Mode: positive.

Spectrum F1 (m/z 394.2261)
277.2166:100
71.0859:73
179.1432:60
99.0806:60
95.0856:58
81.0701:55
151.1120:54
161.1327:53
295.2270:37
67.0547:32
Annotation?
The ion is C18H36NO6S+. This scan alone may not settle the call. Retention time: 3.6 min.
Peak formulas, by exact mass: 295.2270 C18H31O3+ (H5NO3S lost); 179.1432 C12H19O+; 161.1327 C12H17+; 151.1120 C10H15O+; 99.0806 C6H11O+; 95.0856 C7H11+; 81.0701 C6H9+; 71.0859 C5H11+; 67.0547 C5H7+

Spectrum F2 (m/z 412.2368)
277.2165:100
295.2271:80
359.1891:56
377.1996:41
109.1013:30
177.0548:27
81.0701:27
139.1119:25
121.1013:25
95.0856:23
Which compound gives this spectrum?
C18H38NO7S+; most likely C18H34O7S as [M+NH4]+. No structure assigned. Retention time: 3.5 min.
Peak formulas, by exact mass: 377.1996 C18H33O6S+ (H2O + NH3 lost); 359.1891 C18H31O5S+ (2 H2O + NH3 lost); 177.0548 C10H9O3+; 139.1119 C9H15O+; 109.1013 C8H13+; 95.0856 C7H11+; 81.0701 C6H9+

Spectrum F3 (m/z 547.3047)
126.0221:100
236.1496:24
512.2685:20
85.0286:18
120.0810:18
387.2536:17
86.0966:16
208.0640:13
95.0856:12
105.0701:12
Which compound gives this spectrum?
C26H47N2O8S+; most likely C26H43NO8S as [M+NH4]+. No structure assigned. Retention time: 3.3 min.
Peak formulas, by exact mass: 512.2685 C26H42NO7S+ (H2O + NH3 lost); 387.2536 C24H35O4+ (C2H12N2O4S lost); 236.1496 C10H22NO5+; 208.0640 C7H14NO4S+; 126.0221 C2H8NO3S+; 120.0810 C8H10N+; 105.0701 C8H9+; 95.0856 C7H11+; 86.0966 C5H12N+; 85.0286 C4H5O2+

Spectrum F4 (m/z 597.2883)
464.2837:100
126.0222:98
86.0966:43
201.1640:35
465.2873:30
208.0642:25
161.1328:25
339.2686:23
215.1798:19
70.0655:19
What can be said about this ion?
The ion is C26H49N2O9S2+. Likely class: Steroids and steroid derivatives. Retention time: 3.4 min.
Peak formulas, by exact mass: 339.2686 C24H35O+; 215.1798 C16H23+; 208.0642 C7H14NO4S+; 201.1640 C15H21+; 161.1328 C12H17+; 126.0222 C2H8NO3S+; 86.0966 C5H12N+; 70.0655 C4H8N+

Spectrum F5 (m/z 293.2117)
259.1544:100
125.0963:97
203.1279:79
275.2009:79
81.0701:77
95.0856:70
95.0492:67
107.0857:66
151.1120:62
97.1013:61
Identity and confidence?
The ion is C18H29O3+. Retention time: 3.3 min.
Peak formulas, by exact mass: 275.2009 C18H27O2+ (H2O lost); 151.1120 C10H15O+ (C8H14O2 lost); 125.0963 C8H13O+ (C10H16O2 lost); 107.0857 C8H11+ (C10H18O3 lost); 97.1013 C7H13+ (C11H16O3 lost); 95.0856 C7H11+ (C11H18O3 lost); 95.0492 C6H7O+ (C12H22O2 lost); 81.0701 C6H9+

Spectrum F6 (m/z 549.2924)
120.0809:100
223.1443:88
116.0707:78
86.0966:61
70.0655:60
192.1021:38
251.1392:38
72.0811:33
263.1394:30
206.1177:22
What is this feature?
Ion formula probably C27H41N4O8+. Retention time: 2.6 min.
Peak formulas, by exact mass: 263.1394 C14H19N2O3+; 251.1392 C13H19N2O3+; 223.1443 C12H19N2O2+; 206.1177 C12H16NO2+; 192.1021 C11H14NO2+; 120.0809 C8H10N+; 116.0707 C5H10NO2+; 86.0966 C5H12N+; 72.0811 C4H10N+; 70.0655 C4H8N+

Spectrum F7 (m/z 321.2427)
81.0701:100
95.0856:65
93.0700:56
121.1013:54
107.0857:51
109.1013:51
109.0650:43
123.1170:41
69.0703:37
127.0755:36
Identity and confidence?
By mass alone: 127.0755 C7H11O2+, 123.1170 C9H15+, 109.1013 C8H13+, 109.0650 C7H9O+, 107.0857 C8H11+, 95.0856 C7H11+, 93.0700 C7H9+, 81.0701 C6H9+, 69.0703 C5H9+. Retention time: 3.3 min.

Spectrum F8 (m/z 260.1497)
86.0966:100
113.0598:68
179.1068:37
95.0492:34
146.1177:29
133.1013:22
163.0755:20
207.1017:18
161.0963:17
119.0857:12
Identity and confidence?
Ion formula probably C12H22NO5+. Retention time: 2.7 min.
Peak formulas, by exact mass: 207.1017 C12H15O3+ (2 H2O + NH3 lost); 179.1068 C11H15O2+ (CH7NO3 lost); 163.0755 C10H11O2+ (C2H11NO3 lost); 161.0963 C11H13O+ (CH9NO4 lost); 146.1177 C7H16NO2+ (C5H6O3 lost); 119.0857 C9H11+ (C3H11NO5 lost); 113.0598 C6H9O2+ (C6H13NO3 lost); 95.0492 C6H7O+ (C6H15NO4 lost); 86.0966 C5H12N+ (C7H10O5 lost)

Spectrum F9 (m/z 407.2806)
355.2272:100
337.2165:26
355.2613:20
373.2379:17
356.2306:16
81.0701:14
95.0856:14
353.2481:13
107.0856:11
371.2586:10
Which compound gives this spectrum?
Ion formula probably C24H39O5+. Retention time: 3.6 min.
Peak formulas, by exact mass: 373.2379 C23H33O4+ (CH6O lost); 371.2586 C24H35O3+ (2 H2O lost); 355.2272 C23H31O3+ (CH8O2 lost); 353.2481 C24H33O2+ (3 H2O lost); 337.2165 C23H29O2+ (CH10O3 lost); 107.0856 C8H11+; 95.0856 C7H11+; 81.0701 C6H9+

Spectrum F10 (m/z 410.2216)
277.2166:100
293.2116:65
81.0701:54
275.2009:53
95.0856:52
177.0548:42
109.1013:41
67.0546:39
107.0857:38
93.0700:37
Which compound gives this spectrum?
Ion formula probably C18H36NO7S+. This scan alone may not settle the call. Retention time: 3.3 min.
Peak formulas, by exact mass: 177.0548 C10H9O3+; 109.1013 C8H13+; 107.0857 C8H11+; 95.0856 C7H11+; 93.0700 C7H9+; 81.0701 C6H9+; 67.0546 C5H7+

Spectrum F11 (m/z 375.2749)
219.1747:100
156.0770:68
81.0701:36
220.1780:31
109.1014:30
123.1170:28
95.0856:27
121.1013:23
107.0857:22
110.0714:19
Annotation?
C20H39O6+; most likely C20H38O6 as [M+H]+. No structure assigned. This scan alone may not settle the call. Retention time: 3.2 min.
Peak formulas, by exact mass: 123.1170 C9H15+; 109.1014 C8H13+; 107.0857 C8H11+; 95.0856 C7H11+; 81.0701 C6H9+

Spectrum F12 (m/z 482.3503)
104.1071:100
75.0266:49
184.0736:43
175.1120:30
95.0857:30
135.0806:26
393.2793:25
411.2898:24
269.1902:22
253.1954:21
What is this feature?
By mass alone: 135.0806 C9H11O+, 104.1071 C5H14NO+, 95.0857 C7H11+. Possible markers: 104.1071 (choline). Retention time: 3.8 min.

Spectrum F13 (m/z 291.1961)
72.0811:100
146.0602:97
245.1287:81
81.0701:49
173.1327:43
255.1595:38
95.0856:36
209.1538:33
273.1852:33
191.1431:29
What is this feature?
Precursor loses H2O to 273.1852. By mass alone: 173.1327 C13H17+, 95.0856 C7H11+, 81.0701 C6H9+, 72.0811 C4H10N+. Retention time: 2.8 min.

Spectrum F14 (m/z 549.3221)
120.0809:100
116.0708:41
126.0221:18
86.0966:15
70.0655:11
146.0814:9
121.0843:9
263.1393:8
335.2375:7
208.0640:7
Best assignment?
By mass alone: 146.0814 C6H12NO3+, 120.0809 C8H10N+, 116.0708 C5H10NO2+, 86.0966 C5H12N+, 70.0655 C4H8N+. Possible markers: 120.0809 (phenylalanine immonium), 86.0966 (leucine or isoleucine immonium). Retention time: 2.9 min.

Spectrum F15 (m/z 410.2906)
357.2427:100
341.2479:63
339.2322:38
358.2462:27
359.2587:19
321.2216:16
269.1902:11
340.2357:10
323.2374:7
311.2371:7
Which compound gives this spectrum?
C23H40NO5+; most likely C23H36O5 as [M+NH4]+. No structure assigned. Likely class: Steroids and steroid derivatives. Retention time: 3.8 min.
Possible structures for C23H36O5 [M+NH4]+ (probability): 31% CC(CC(=O)O)C1CCC2C3C(O)CC4CC(=O)CCC4(C)C3CC(O)C12C; 10% CC(CCC(=O)O)C1CCC2C3C(O)CC4CC(O)CCC4(C)C3CC3OC312; 6% 20,22-dihydrodigoxigenin, CC12CCC(O)CC1CCC1C2CC(O)C2(C)C(C3COC(=O)C3)CCC12O; 53% other
Peak formulas, by exact mass: 357.2427 C23H33O3+ (2 H2O + NH3 lost); 339.2322 C23H31O2+ (H9NO3 lost); 321.2216 C23H29O+ (H11NO4 lost); 311.2371 C22H31O+ (CH9NO4 lost)

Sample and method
Organism or sample type: Mus musculus
MS platform: Q Exactive
Preparation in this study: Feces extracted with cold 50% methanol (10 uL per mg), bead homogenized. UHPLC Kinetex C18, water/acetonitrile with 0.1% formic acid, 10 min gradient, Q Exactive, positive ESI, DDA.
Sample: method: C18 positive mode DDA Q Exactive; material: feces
Project: Maternal Infant Mouse Antibiotics
